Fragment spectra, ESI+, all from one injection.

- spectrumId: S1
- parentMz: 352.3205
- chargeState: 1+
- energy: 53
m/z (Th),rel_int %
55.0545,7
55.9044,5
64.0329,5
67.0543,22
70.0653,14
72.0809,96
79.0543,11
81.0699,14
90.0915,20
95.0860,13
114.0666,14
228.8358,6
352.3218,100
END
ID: [M+H]+ of C22H41NO2; a weak lead is 2-(dimethylamino)ethyl (9Z,12Z)-octadeca-9,12-dienoate, CCCCCC=CCC=CCCCCCCCC(=O)OCCN(C)C or something close to it. RT = 14.3 min.
Assigned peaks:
352.3218: C22H42NO2+ (precursor)
95.0860: C7H11+
90.0915: C4H12NO+
81.0699: C6H9+
79.0543: C6H7+
72.0809: C4H10N+
70.0653: C4H8N+
67.0543: C5H7+
55.0545: C4H7+
Candidates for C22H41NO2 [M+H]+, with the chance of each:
0.56 2-(dimethylamino)ethyl (9Z,12Z)-octadeca-9,12-dienoate, CCCCCC=CCC=CCCCCCCCC(=O)OCCN(C)C
0.05 N-(1-hydroxybutan-2-yl)octadeca-9,12-dienamide, CCCCCC=CCC=CCCCCCCCC(=O)NC(CC)CO
0.39 other

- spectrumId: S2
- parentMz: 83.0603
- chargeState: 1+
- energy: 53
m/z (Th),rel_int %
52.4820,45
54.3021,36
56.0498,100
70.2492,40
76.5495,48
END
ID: Ion formula C4H7N2+; adduct and structure open. This scan alone may not settle the call. Some main peaks are unassigned, so the spectrum may be mixed. RT = 14.4 min

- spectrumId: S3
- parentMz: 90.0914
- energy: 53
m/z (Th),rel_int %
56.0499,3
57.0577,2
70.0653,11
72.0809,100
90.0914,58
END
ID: [M+H]+ of C4H11NO, probably Dimethylethanolamine, CN(C)CCO. Class: Organonitrogen compounds. The spectrum may be mixed. RT = 14.4 min.
Assigned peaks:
90.0914: C4H12NO+ (precursor)
72.0809: C4H10N+ (loss of H2O)
Candidates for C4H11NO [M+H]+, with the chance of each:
0.77 Dimethylethanolamine, CN(C)CCO
0.23 other

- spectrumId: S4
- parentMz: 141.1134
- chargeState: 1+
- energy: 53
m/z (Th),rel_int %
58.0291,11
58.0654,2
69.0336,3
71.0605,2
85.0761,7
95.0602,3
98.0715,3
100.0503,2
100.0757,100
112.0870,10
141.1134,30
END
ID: Ion formula C6H13N4+; adduct and structure open. RT = 14.3 min

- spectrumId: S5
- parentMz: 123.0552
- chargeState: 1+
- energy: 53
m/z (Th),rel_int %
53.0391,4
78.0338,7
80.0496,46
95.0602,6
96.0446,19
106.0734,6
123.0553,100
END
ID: Tentatively Nicotinamide, NC(=O)c1cccnc1 (C6H6N2O, [M+H]+). RT = 14.3 min.
Assigned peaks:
123.0553: C6H7N2O+ (precursor)
96.0446: C5H6NO+ (loss of HCN)
95.0602: C5H7N2+ (loss of CO)
80.0496: C5H6N+ (loss of HNCO)
78.0338: C5H4N+ (loss of CH3NO)
53.0391: C4H5+ (loss of C2H2N2O)
Candidates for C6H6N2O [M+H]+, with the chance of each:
0.64 Nicotinamide, NC(=O)c1cccnc1
0.36 other

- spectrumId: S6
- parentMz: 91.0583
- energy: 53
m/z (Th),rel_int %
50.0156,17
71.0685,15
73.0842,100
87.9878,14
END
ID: Ion formula C3H8NO2+; adduct and structure open. What was isolated is the M+1 isotope of that ion. RT = 14.5 min

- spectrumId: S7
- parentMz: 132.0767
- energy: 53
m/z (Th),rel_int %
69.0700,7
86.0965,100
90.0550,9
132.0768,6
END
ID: Ion formula C4H10N3O2+; adduct and structure open. Some main peaks are unassigned, so the spectrum may be mixed. The spectrum may be mixed. RT = 14.3 min

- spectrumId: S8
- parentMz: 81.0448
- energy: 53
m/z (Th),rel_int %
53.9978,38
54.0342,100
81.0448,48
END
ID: Ion C4H5N2+, likely [M+H]+ of C4H4N2; structure open. RT = 14.4 min.
Assigned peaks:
81.0448: C4H5N2+ (precursor)
54.0342: C3H4N+ (loss of HCN)
Candidates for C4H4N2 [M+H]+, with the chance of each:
0.30 Pyrimidine, c1cncnc1
0.14 Pyrazine, c1cnccn1
0.07 Pyridazine, c1ccnnc1
0.49 other

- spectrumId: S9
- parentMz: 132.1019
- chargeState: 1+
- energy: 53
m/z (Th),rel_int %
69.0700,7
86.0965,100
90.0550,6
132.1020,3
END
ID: [M+H]+ of C6H13NO2; a weak lead is Leucine, CC(C)CC(N)C(=O)O or something close to it. RT = 14.4 min.
Assigned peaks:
132.1020: C6H14NO2+ (precursor)
90.0550: C3H8NO2+ (loss of C3H6)
86.0965: C5H12N+ (loss of CH2O2)
69.0700: C5H9+ (loss of CH5NO2)
Candidates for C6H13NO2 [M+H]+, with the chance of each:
0.27 Leucine, CC(C)CC(N)C(=O)O
0.10 Isoleucine, CCC(C)C(N)C(=O)O
0.63 other

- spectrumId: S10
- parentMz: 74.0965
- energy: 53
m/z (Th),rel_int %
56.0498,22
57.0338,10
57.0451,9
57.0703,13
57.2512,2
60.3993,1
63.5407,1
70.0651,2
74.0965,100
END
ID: Best ion formula, uncertain: C4H12N+. The spectrum may be mixed. RT = 14.4 min

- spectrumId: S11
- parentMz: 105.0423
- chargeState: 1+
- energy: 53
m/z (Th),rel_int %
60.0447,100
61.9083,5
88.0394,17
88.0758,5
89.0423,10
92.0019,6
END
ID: Best ion formula, uncertain: C4H6N2Na+. This scan alone may not settle the call. Some main peaks are unassigned, so the spectrum may be mixed. RT = 14.3 min

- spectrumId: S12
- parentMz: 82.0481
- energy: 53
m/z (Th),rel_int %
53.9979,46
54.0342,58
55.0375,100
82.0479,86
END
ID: Ion formula C4H5N2+; adduct and structure open. What was isolated is the M+1 isotope of that ion. RT = 14.3 min

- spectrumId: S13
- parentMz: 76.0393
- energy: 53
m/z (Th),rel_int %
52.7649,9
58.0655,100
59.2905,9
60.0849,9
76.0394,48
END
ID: Ion formula C2H6NO2+; adduct and structure open. This scan alone may not settle the call. Some main peaks are unassigned, so the spectrum may be mixed. RT = 14.4 min

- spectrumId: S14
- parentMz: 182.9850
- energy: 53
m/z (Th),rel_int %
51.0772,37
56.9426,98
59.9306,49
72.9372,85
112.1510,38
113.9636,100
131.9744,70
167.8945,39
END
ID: Likely inorganic or metal-containing ion. RT = 14.3 min

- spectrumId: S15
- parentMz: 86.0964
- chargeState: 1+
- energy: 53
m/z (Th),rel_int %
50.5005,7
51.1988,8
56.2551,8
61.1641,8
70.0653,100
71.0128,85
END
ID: Ion formula C5H12N+; adduct and structure open. Possibly formed in the source. RT = 14.5 min.
Assigned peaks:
70.0653: C4H8N+ (loss of CH4)

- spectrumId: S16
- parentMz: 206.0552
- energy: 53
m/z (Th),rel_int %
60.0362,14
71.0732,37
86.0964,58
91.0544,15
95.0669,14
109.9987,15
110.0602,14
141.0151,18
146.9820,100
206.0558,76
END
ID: [M+Na]+ of C5H14NO4P, probably Phosphocholine, C[N+](C)(C)CCOP(=O)([O-])O. RT = 14.5 min.
Assigned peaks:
206.0558: C5H14NNaO4P+ (precursor)
146.9820: C2H5NaO4P+ (loss of C3H9N)
86.0964: C5H12N+
Candidates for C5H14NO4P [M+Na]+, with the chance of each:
0.82 Phosphocholine, C[N+](C)(C)CCOP(=O)([O-])O
0.18 other

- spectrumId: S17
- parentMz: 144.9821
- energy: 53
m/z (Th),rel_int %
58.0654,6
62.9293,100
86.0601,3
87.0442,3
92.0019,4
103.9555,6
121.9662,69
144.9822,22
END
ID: Likely inorganic or metal-containing ion. RT = 14.4 min

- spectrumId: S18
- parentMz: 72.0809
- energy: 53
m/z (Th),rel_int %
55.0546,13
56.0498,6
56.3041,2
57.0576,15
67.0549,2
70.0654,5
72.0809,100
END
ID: Ion formula C4H10N+; adduct and structure open. RT = 14.5 min.
Assigned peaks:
72.0809: C4H10N+ (precursor)
56.0498: C3H6N+ (loss of CH4)
55.0546: C4H7+ (loss of NH3)

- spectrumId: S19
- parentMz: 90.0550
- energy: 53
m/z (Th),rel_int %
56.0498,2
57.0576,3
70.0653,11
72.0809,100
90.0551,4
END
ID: Ion formula C3H8NO2+; adduct and structure open. Possibly formed in the source. Some main peaks are unassigned, so the spectrum may be mixed. RT = 14.4 min

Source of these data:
Sample origin: Mus musculus
MS platform: Thermo Q Exactive Orbitrap
Dose: 3 µg per mouse
Treatment: intracerebroventricular leptin
Material: duodenum intestinal content
Time: 4 h after injection
Sample metadata: sample source: Intestinal content; treatment group: Leptin
Dataset: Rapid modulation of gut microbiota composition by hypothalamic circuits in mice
